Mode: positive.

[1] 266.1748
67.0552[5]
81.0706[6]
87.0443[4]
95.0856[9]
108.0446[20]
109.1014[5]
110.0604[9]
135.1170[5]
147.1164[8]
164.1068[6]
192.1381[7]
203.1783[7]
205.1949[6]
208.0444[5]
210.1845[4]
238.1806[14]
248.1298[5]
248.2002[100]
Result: The ion is C15H24NO3+. Observed at 2320 s.

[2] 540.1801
130.0493[8] (C5H8NO3+)
309.1263[5]
349.1535[15] (C21H21N2O3+)
351.1320[10] (C20H19N2O4+)
357.1851[5]
359.1397[11]
377.1487[100] (C22H21N2O4+)
391.1466[17]
409.1203[14]
411.1342[9]
435.1349[6]
Result: Tentative composition C27H30N3O7S+. Confidence 0.68. Observed at 2321 s.

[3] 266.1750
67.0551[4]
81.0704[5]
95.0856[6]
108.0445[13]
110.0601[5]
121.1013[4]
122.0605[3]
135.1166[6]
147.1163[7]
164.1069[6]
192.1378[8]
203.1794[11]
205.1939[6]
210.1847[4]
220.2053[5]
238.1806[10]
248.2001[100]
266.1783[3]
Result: The ion is C15H24NO3+. Observed at 2321 s.

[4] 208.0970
84.9601[4]
120.0808[100] (C8H10N+ (loss of C3H4O3))
136.0754[7] (C8H10NO+ (loss of C3H4O2))
162.0908[12] (C10H12NO+ (loss of CH2O2))
166.0857[27] (C9H12NO2+ (loss of C2H2O))
190.1220[5]
Result: [M+H]+ of C11H13NO3; best candidate, uncertain: N-acetylphenylalanine, CC(=O)NC(Cc1ccccc1)C(=O)O. Likely class: Carboxylic acids and derivatives. Confidence 0.61. Observed at 2323 s.
Chance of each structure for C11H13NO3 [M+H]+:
  0.61 N-acetylphenylalanine, CC(=O)NC(Cc1ccccc1)C(=O)O
  0.39 other

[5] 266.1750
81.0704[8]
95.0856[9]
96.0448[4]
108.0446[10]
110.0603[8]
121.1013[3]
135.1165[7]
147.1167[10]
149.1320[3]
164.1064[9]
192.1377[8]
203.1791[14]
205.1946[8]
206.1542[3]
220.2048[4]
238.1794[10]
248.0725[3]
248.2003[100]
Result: The ion is C15H24NO3+. Observed at 2323 s.

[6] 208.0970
55.9079[3]
75.8780[2]
78.9462[3]
84.9604[3]
101.1156[2]
120.0808[100] (C8H10N+ (loss of C3H4O3))
136.0758[4]
136.8869[3]
139.9969[2]
162.0905[16] (C10H12NO+ (loss of CH2O2))
166.0856[32] (C9H12NO2+ (loss of C2H2O))
190.1225[5]
Result: [M+H]+ of C11H13NO3; best candidate, uncertain: N-acetylphenylalanine, CC(=O)NC(Cc1ccccc1)C(=O)O. Likely class: Carboxylic acids and derivatives. Confidence 0.61. Observed at 2324 s.
Chance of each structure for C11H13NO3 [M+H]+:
  0.61 N-acetylphenylalanine, CC(=O)NC(Cc1ccccc1)C(=O)O
  0.39 other

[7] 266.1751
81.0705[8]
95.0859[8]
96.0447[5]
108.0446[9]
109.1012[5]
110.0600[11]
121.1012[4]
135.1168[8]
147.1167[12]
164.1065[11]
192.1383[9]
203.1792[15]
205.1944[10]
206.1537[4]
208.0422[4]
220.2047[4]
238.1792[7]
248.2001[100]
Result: The ion is C15H24NO3+. Observed at 2324 s.

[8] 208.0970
54.9874[2]
59.9214[2]
64.9100[2]
84.9604[3]
93.0512[3]
120.0808[100] (C8H10N+ (loss of C3H4O3))
136.0757[7] (C8H10NO+ (loss of C3H4O2))
162.0911[13] (C10H12NO+ (loss of CH2O2))
166.0858[30] (C9H12NO2+ (loss of C2H2O))
190.1221[5]
Result: [M+H]+ of C11H13NO3; best candidate, uncertain: N-acetylphenylalanine, CC(=O)NC(Cc1ccccc1)C(=O)O. Likely class: Carboxylic acids and derivatives. Confidence 0.61. Observed at 2325 s.
Chance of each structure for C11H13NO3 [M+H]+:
  0.61 N-acetylphenylalanine, CC(=O)NC(Cc1ccccc1)C(=O)O
  0.39 other

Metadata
Organism: Streptomyces coelicolor
Instrument: Diones UltiMate 3000
Preparation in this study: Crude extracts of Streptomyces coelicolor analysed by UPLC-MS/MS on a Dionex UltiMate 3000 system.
Study: Streptomyces data August 2019
Repository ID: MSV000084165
